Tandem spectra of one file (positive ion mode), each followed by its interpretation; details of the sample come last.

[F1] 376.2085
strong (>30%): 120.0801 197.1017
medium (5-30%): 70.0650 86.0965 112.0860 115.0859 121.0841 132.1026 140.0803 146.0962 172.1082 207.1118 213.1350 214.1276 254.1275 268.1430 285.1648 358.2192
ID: Fragments with one fitting formula: 146.0962 C10H12N+, 132.1026 C6H14NO2+, 120.0801 C8H10N+, 115.0859 C5H11N2O+, 86.0965 C5H12N+, 70.0650 C4H8N+. No formula scored well. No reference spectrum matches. Eluted at 3.0 min.

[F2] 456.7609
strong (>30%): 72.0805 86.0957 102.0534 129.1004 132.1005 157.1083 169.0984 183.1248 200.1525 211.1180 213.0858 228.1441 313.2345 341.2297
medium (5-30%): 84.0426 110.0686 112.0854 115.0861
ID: Fragments with one fitting formula: 115.0861 C5H11N2O+, 102.0534 C4H8NO2+, 86.0957 C5H12N+, 72.0805 C4H10N+. No formula scored well. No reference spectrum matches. Eluted at 3.2 min.

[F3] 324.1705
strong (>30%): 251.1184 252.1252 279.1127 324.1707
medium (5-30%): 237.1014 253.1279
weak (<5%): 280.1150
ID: Tentatively COc1ccc(-c2nc3ccc(C)cn3c2CC(=O)N(C)C)cc1 or a related isomer (C19H21N3O2, [M+H]+). Class: Azoles. (p = 0.52). Eluted at 3.7 min.
Possible structures for C19H21N3O2 [M+H]+ (probability): COc1ccc(-c2nc3ccc(C)cn3c2CC(=O)N(C)C)cc1: 0.13 | Cc1ccc(-c2[nH]c3cc(=O)c(C)cn3c2CC(=O)N(C)C)cc1: 0.06 | Cc1ccc(-c2nc3c(O)cc(C)cn3c2CC(=O)N(C)C)cc1: 0.05 | none of these: 0.76
Peaks: 237.1014 C15H13N2O+ | 251.1184 C16H15N2O+ | 279.1127 C17H15N2O2+ | 324.1707 C19H22N3O2+ precursor

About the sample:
Organism: Homo sapiens
Instrument: maXis
Preparation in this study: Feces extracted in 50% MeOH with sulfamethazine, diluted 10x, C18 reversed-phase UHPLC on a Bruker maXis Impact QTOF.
Run details: material: feces; treatment: no buffer; extract: 50% methanol; clinical group: HIV infection with opioid and methamphetamine addiction; method: C18 RP-UHPLC, Bruker maXis Impact
Data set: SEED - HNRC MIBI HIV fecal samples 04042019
